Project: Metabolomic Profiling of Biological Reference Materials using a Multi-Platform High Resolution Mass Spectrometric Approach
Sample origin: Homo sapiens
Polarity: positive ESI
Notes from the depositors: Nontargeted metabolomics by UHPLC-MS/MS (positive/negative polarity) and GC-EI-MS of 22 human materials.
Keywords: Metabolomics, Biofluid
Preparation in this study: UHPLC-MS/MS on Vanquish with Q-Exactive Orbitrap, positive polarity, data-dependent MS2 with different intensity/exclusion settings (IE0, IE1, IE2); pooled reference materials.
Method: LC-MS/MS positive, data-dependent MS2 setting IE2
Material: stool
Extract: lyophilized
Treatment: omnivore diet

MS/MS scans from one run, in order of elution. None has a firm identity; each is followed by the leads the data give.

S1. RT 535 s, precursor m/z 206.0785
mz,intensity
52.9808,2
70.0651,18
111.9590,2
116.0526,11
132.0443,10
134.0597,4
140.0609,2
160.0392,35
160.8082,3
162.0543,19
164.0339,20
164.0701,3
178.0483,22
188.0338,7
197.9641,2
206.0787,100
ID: Ion formula probably C9H13NNaO3+. This ion alone may not settle the call.

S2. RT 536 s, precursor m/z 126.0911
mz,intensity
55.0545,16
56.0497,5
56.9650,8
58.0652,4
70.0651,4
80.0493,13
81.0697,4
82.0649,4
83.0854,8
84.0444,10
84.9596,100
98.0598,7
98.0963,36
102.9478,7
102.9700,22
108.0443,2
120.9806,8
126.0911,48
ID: Composition C7H12NO+; not identified further.

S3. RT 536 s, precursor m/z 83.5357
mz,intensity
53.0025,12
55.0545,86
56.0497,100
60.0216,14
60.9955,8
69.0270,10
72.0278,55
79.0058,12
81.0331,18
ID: Unassigned.

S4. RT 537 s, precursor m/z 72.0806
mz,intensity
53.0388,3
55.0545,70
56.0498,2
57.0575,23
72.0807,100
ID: Composition C4H10N+; not identified further. Estimated probability 1.00.
Assigned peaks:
- 55.0545 C4H7+ loss of NH3
- 72.0807 C4H10N+ (precursor)

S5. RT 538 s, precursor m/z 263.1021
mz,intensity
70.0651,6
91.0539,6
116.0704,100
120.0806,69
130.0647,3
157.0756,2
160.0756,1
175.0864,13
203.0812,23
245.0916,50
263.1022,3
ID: [M+H]+ of C13H14N2O4; a weak lead is O=C(O)CC1NC(=O)C(Cc2ccccc2)NC1=O or something close to it. Class: Carboxylic acids and derivatives. Estimated probability 0.66.
Assigned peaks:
- 70.0651 C4H8N+
- 91.0539 C7H7+
- 116.0704 C5H10NO2+
- 120.0806 C8H10N+
- 175.0864 C10H11N2O+ loss of C3H4O3
- 203.0812 C11H11N2O2+ loss of C2H4O2
- 245.0916 C13H13N2O3+ loss of H2O
- 263.1022 C13H15N2O4+ (precursor)
Candidates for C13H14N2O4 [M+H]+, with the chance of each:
- O=C(O)CC1NC(=O)C(Cc2ccccc2)NC1=O, p=66%
- 6-amino-3-benzyl-1,4-oxazocane-2,5,8-trione, NC1CC(=O)OC(=O)C(Cc2ccccc2)NC1=O, p=6%
- other, p=28%

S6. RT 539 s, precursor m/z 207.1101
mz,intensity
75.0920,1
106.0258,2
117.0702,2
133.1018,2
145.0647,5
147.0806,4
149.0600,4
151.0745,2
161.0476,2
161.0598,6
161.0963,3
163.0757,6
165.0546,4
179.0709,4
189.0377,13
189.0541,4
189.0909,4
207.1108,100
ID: Composition C9H16N2NaO2+; not identified further. This ion alone may not settle the call.

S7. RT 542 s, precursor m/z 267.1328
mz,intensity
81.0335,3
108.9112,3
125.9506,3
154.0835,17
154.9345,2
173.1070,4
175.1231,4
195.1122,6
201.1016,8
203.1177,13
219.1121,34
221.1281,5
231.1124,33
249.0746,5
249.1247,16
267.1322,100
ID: Composition C13H19N2O4+; not identified further. A better scan would help confirm this. Estimated probability 0.90.
Assigned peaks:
- 81.0335 C5H5O+
- 173.1070 C11H13N2+ loss of C2H6O4
- 175.1231 C11H15N2+ loss of C2H4O4
- 195.1122 C10H15N2O2+ loss of C3H4O2
- 201.1016 C12H13N2O+ loss of CH6O3
- 203.1177 C12H15N2O+ loss of CH2O2 + H2O
- 219.1121 C12H15N2O2+ loss of CH4O2
- 221.1281 C12H17N2O2+ loss of CH2O2
- 231.1124 C13H15N2O2+ loss of 2 H2O
- 267.1322 C13H19N2O4+ (precursor)

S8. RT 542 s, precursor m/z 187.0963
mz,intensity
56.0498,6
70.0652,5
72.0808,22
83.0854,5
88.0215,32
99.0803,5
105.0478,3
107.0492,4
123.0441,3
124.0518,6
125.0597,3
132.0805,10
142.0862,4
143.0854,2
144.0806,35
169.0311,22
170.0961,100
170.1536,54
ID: Ion formula probably C9H15O4+. A better scan would help confirm this. Some main peaks are unassigned, so the spectrum may be mixed.

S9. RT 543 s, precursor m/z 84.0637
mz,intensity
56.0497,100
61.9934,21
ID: Ion C4H7N2+, likely [M+H]+ of C4H6N2; structure open. The selected precursor is its M+1 isotope peak. Estimated probability 0.75.

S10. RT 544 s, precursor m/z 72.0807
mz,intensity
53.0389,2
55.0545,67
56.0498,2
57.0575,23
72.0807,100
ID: Ion C4H10N+, likely [M+H]+ of C4H9N; structure open. Estimated probability 0.92.
Assigned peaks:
- 55.0545 C4H7+ loss of NH3
- 72.0807 C4H10N+ (precursor)
Candidates, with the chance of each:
- Pyrrolidine, C1CCNC1 as [M+H]+, p=19%
- 1-amino-2-methylpropan-2-ol, CC(C)(O)CN as [M+H-H2O]+, p=5%
- other, p=76%

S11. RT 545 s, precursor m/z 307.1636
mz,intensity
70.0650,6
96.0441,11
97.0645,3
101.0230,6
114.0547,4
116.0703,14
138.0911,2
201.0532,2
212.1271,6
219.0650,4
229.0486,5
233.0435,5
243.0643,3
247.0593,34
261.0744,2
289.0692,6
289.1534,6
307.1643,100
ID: Losses from the precursor: H2O to 289.1534. Low-mass fragments fit 138.0911 C8H12NO+, 116.0703 C5H10NO2+, 114.0547 C5H8NO2+, 101.0230 C4H5O3+, 97.0645 C6H9O+, 96.0441 C5H6NO+, 70.0650 C4H8N+. Possible markers: 70.0650 (proline immonium).

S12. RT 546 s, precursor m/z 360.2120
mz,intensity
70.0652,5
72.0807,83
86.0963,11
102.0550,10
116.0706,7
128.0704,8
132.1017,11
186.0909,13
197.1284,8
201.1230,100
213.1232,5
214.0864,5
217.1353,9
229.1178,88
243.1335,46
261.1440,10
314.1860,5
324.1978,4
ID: Ion C16H30N3O6+, likely [M+H]+ of C16H29N3O6; structure open. Estimated probability 0.93.
Assigned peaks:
- 70.0652 C4H8N+
- 72.0807 C4H10N+
- 86.0963 C5H12N+
- 102.0550 C4H8NO2+
- 116.0706 C5H10NO2+
- 128.0704 C6H10NO2+
- 132.1017 C6H14NO2+
- 186.0909 C12H12NO+
- 197.1284 C10H17N2O2+
- 201.1230 C9H17N2O3+
- 213.1232 C10H17N2O3+
- 214.0864 C13H12NO2+
- 229.1178 C10H17N2O4+
- 243.1335 C11H19N2O4+
- 261.1440 C11H21N2O5+ loss of C5H9NO
Candidates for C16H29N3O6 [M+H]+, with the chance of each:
- Val-Glu-Ile, CCC(C)C(NC(=O)C(CCC(=O)O)NC(=O)C(N)C(C)C)C(=O)O, p=7%
- Glu-Val-Ile, CCC(C)C(NC(=O)C(NC(=O)C(N)CCC(=O)O)C(C)C)C(=O)O, p=3%
- other, p=90%

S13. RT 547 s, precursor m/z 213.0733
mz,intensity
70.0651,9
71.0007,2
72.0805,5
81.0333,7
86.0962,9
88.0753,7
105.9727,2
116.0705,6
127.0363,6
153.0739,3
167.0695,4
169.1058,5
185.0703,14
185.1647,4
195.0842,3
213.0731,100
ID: Low-mass fragments fit 70.0651 C4H8N+. Possible markers: 70.0651 (proline immonium).

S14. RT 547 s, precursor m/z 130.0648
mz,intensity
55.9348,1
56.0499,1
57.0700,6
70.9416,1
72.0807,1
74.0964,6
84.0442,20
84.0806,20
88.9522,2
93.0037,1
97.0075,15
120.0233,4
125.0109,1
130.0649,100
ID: Ion formula probably C9H8N+.

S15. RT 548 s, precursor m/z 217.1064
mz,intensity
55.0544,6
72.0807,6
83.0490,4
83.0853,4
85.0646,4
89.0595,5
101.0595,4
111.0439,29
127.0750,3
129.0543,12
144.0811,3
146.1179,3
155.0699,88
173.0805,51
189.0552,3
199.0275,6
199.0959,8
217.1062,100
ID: [M+H]+ of C10H16O5; a weak lead is Lactone G (AA-DEG), O=C1CCCCC(=O)OCCOCCO1 or something close to it. Estimated probability 0.61.
Assigned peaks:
- 55.0544 C4H7+
- 83.0490 C5H7O+
- 83.0853 C6H11+
- 85.0646 C5H9O+
- 89.0595 C4H9O2+
- 101.0595 C5H9O2+
- 111.0439 C6H7O2+
- 129.0543 C6H9O3+ loss of C4H8O2
- 155.0699 C8H11O3+ loss of C2H6O2
- 173.0805 C8H13O4+ loss of C2H4O
- 199.0959 C10H15O4+ loss of H2O
- 217.1062 C10H17O5+ (precursor)
Candidates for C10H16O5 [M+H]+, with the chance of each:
- Lactone G (AA-DEG), O=C1CCCCC(=O)OCCOCCO1, p=30%
- other, p=70%

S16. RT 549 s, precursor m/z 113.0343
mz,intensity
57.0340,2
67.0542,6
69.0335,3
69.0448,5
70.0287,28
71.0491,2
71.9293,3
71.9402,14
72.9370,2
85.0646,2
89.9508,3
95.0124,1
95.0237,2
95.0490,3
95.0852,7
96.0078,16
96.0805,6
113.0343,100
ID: [M+H]+ of C4H4N2O2; best candidate, uncertain: Uracil, O=c1cc[nH]c(=O)[nH]1. Estimated probability 0.63.
Assigned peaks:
- 57.0340 C3H5O+ loss of CN2O
- 69.0448 C3H5N2+ loss of CO2
- 70.0287 C3H4NO+ loss of HNCO
- 95.0237 C4H3N2O+ loss of H2O
- 96.0078 C4H2NO2+ loss of NH3
- 113.0343 C4H5N2O2+ (precursor)
Candidates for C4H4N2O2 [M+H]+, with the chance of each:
- Uracil, O=c1cc[nH]c(=O)[nH]1, p=63%
- other, p=37%

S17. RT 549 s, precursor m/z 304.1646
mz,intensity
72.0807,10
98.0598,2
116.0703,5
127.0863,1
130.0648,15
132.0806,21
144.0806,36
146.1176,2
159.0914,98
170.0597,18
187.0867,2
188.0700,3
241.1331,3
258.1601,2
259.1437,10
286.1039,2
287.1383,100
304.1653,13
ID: [M+H]+ of C16H21N3O3; probably tryptophylvaline, CC(C)C(NC(=O)C(N)Cc1c[nH]c2ccccc12)C(=O)O or a near isomer. Class: Carboxylic acids and derivatives. Estimated probability 0.75.
Assigned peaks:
- 72.0807 C4H10N+
- 116.0703 C5H10NO2+
- 130.0648 C9H8N+
- 132.0806 C9H10N+
- 144.0806 C10H10N+
- 159.0914 C10H11N2+
- 170.0597 C11H8NO+
- 259.1437 C15H19N2O2+ loss of CH3NO
- 287.1383 C16H19N2O3+ loss of NH3
- 304.1653 C16H22N3O3+ (precursor)
Candidates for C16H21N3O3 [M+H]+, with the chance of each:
- tryptophylvaline, CC(C)C(NC(=O)C(N)Cc1c[nH]c2ccccc12)C(=O)O, p=75%
- other, p=25%

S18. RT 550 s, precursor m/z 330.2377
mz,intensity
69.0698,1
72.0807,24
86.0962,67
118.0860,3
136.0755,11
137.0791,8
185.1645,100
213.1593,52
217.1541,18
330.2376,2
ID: Ion C16H32N3O4+, likely [M+H]+ of C16H31N3O4; structure open. Estimated probability 0.98.
Assigned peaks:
- 72.0807 C4H10N+
- 86.0962 C5H12N+
- 136.0755 C8H10NO+
- 185.1645 C10H21N2O+
- 213.1593 C11H21N2O2+
- 217.1541 C10H21N2O3+
- 330.2376 C16H32N3O4+ (precursor)
Candidates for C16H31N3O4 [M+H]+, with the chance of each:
- Leu-Val-Val, CC(C)CC(N)C(=O)NC(C(=O)NC(C(=O)O)C(C)C)C(C)C, p=11%
- Ile-Val-Val, CCC(C)C(N)C(=O)NC(C(=O)NC(C(=O)O)C(C)C)C(C)C, p=5%
- Val-Ile-Val, CCC(C)C(NC(=O)C(N)C(C)C)C(=O)NC(C(=O)O)C(C)C, p=5%
- Val-Leu-Val, CC(C)CC(NC(=O)C(N)C(C)C)C(=O)NC(C(=O)O)C(C)C, p=3%
- other, p=76%

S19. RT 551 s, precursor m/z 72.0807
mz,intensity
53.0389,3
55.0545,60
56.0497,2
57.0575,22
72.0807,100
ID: Composition C4H10N+; not identified further. Possibly formed in the source. Estimated probability 1.00.
Assigned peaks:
- 55.0545 C4H7+ loss of NH3
- 72.0807 C4H10N+ (precursor)

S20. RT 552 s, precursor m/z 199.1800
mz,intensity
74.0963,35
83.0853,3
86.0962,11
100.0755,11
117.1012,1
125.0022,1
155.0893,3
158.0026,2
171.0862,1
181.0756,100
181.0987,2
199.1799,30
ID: Ion C11H23N2O+, likely [M+H]+ of C11H22N2O; structure open.

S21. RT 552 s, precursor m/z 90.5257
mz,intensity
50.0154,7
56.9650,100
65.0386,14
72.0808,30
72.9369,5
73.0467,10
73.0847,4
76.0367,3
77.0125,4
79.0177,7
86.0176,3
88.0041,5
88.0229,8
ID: No annotation.

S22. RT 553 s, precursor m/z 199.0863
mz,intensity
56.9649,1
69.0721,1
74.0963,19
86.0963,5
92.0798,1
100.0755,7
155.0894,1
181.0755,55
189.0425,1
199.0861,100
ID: Ion formula probably C12H11N2O+. The call may need more than this one scan. Estimated probability 0.83.
Assigned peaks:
- 181.0755 C12H9N2+ loss of H2O
- 199.0861 C12H11N2O+ (precursor)
Candidates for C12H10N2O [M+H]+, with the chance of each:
- OCc1nccc2c1[nH]c1ccccc12, p=13%
- 9H-pyrido[3,4-b]indol-3-ylmethanol, OCc1cc2c(cn1)[nH]c1ccccc12, p=7%
- other, p=80%

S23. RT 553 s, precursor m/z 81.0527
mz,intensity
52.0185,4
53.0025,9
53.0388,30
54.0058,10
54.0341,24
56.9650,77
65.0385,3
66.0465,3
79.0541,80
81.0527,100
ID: No confident match or formula.

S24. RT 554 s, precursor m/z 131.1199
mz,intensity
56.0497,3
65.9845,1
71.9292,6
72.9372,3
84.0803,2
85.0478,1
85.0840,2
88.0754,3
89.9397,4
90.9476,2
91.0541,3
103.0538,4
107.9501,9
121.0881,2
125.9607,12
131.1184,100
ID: Low-mass fragments fit 56.0497 C3H6N+.

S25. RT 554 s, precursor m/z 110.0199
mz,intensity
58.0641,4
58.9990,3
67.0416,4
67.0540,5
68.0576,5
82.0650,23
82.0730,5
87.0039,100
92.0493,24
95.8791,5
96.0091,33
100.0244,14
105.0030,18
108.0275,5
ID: Likely magnesium adduct ion: MgC2H4N3O+. A better scan would help confirm this. Estimated probability 0.90.
